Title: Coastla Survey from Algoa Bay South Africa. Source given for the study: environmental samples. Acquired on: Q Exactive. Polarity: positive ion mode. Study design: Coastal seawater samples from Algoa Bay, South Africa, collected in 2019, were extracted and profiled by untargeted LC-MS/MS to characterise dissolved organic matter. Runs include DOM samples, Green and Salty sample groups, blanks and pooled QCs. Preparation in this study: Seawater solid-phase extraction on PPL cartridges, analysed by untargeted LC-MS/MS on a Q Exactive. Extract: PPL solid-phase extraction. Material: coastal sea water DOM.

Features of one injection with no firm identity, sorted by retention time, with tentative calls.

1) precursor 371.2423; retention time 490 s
133.101 100 C10H13+
179.107 85 C11H15O2+
93.070 51 C7H9+
105.070 41 C8H9+
81.070 33 C6H9+
219.138 28
107.086 25 C8H11+
151.112 21 C10H15O+
237.148 20 C14H21O3+
91.055 19 C7H7+
121.101 19 C9H13+
161.096 18 C11H13O+
173.132 17 C13H17+
119.086 17 C9H11+
135.117 17 C10H15+
191.143 16 C13H19O+
339.161 16
99.044 14 C5H7O2+
Result: C20H35O6+; most likely C20H34O6 as [M+H]+. No structure assigned. Estimated probability 0.86.

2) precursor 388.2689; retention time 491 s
133.101 100 C10H13+
179.106 71 C11H15O2+
105.070 49 C8H9+
246.044 42
219.138 38
93.070 37 C7H9+
117.055 35 C5H9O3+
161.096 34 C11H13O+
237.148 22
81.070 19 C6H9+
107.086 18 C8H11+
193.143 17 C9H21O4+
91.055 17 C7H7+
151.112 16 C10H15O+
191.143 14 C13H19O+
173.132 14 C13H17+
119.086 14 C9H11+
117.091 13 C6H13O2+
Result: C20H38NO6+; most likely C20H34O6 as [M+NH4]+. No structure assigned. Estimated probability 0.72.

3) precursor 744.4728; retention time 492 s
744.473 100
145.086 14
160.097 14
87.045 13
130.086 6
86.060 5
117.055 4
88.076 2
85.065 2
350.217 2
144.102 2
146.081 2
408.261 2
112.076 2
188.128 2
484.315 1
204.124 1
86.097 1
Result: Small ions: 160.097 C7H14NO3+, 146.081 C6H12NO3+, 145.086 C7H13O3+, 144.102 C7H14NO2+, 130.086 C6H12NO2+, 117.055 C5H9O3+, 112.076 C6H10NO+, 88.076 C4H10NO+, 87.045 C4H7O2+, 86.097 C5H12N+, 86.060 C4H8NO+, 85.065 C5H9O+.

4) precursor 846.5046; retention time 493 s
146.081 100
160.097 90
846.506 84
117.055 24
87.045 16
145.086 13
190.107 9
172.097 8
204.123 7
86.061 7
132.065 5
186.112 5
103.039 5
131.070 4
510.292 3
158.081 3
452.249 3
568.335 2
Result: Small ions: 172.097 C8H14NO3+, 160.097 C7H14NO3+, 146.081 C6H12NO3+, 145.086 C7H13O3+, 132.065 C5H10NO3+, 117.055 C5H9O3+, 103.039 C4H7O3+, 87.045 C4H7O2+, 86.061 C4H8NO+.

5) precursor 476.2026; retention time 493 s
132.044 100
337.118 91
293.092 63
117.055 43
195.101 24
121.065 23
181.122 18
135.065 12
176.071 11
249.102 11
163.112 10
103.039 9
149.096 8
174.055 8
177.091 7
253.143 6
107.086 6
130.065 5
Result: Small ions: 163.112 C11H15O+, 149.096 C10H13O+, 135.065 C5H11O4+, 130.065 C9H8N+, 121.065 C8H9O+, 117.055 C5H9O3+, 107.086 C8H11+, 103.039 C4H7O3+.

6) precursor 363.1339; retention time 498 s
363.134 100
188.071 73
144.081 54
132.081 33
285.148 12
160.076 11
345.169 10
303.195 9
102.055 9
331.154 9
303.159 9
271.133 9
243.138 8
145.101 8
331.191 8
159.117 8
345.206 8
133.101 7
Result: Tentative formulas, best first: C21H19N2O4+ (59% of fragment height). Small ions: 160.076 C10H10NO+, 159.117 C12H15+, 145.101 C11H13+, 144.081 C10H10N+, 133.101 C10H13+, 132.081 C9H10N+, 102.055 C4H8NO2+.

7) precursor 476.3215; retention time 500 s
121.065 100 C8H9O+
181.122 90 C11H17O2+
163.112 39 C11H15O+
132.044 20
293.092 18
117.055 13 C5H9O3+
337.118 10
174.055 6 C10H8NO2+
195.102 5 C11H15O3+
135.065 3
107.086 3
149.096 3
93.070 2
103.039 2
135.080 2
123.081 2
145.086 2
177.091 2
Result: Best ion formula, uncertain: C24H46NO8+. Estimated probability 0.57.

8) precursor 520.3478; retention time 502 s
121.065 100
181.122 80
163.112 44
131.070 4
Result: Tentative formulas, best first: C26H50NO9+ (100% of fragment height). If C26H50NO9+: fragment formulas: 181.122 C11H17O2+, 163.112 C11H15O+, 121.065 C8H9O+.

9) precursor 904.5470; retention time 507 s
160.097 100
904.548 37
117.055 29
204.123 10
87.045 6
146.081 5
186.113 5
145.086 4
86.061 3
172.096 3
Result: Small ions: 160.097 C7H14NO3+, 117.055 C5H9O3+, 87.045 C4H7O2+.

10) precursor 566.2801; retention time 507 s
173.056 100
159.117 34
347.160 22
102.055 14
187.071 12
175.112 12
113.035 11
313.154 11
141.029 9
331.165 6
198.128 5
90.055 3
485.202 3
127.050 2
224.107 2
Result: Small ions: 173.056 C6H9N2O4+, 159.117 C12H15+, 141.029 C5H5N2O3+, 113.035 C4H5N2O2+, 102.055 C4H8NO2+.

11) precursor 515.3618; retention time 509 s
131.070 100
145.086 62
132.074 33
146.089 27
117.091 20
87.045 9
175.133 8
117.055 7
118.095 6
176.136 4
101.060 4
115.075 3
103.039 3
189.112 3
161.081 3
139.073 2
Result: C24H52NO10+; most likely C24H48O10 as [M+NH4]+. No structure assigned. The selected precursor is its M+1 isotope peak. Estimated probability 0.86.

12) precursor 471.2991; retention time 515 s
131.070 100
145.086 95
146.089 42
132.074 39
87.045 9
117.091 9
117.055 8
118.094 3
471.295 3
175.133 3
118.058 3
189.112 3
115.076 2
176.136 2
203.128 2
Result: C21H44NO10+; most likely C21H40O10 as [M+NH4]+. No structure assigned. The selected precursor is its M+1 isotope peak. Estimated probability 0.74.

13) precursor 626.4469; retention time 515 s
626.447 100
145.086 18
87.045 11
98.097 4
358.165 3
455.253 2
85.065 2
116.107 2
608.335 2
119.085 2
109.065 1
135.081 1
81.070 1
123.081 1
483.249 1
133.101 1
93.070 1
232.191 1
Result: Tentative formulas, best first: C31H64NO11+ (82% of fragment height). Small ions: 145.086 C7H13O3+, 135.081 C9H11O+, 133.101 C10H13+, 123.081 C8H11O+, 119.085 C9H11+, 116.107 C6H14NO+, 109.065 C7H9O+, 98.097 C6H12N+, 93.070 C7H9+, 87.045 C4H7O2+, 85.065 C5H9O+, 81.070 C6H9+.

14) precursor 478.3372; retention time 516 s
147.117 100 C11H15+
119.086 29 C9H11+
265.164 20 C12H25O6+
105.070 19 C8H9+
107.086 18 C8H11+
165.127 13 C11H17O+
131.070 9 C6H11O3+
91.055 8 C7H7+
79.055 7 C6H7+
177.088 6
93.070 6 C7H9+
121.101 5 C9H13+
149.081 5 C6H13O4+
121.065 5 C8H9O+
205.159 5 C14H21O+
145.101 5 C11H13+
179.107 4 C11H15O2+
91.039 3
Result: C24H48NO8+; most likely C24H44O8 as [M+NH4]+. No structure assigned. Estimated probability 0.80.

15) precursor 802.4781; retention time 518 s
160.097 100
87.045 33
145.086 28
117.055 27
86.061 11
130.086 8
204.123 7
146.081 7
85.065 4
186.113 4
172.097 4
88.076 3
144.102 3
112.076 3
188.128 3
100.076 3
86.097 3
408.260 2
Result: Small ions: 160.097 C7H14NO3+, 146.081 C6H12NO3+, 145.086 C7H13O3+, 130.086 C6H12NO2+, 117.055 C5H9O3+, 87.045 C4H7O2+, 86.061 C4H8NO+.
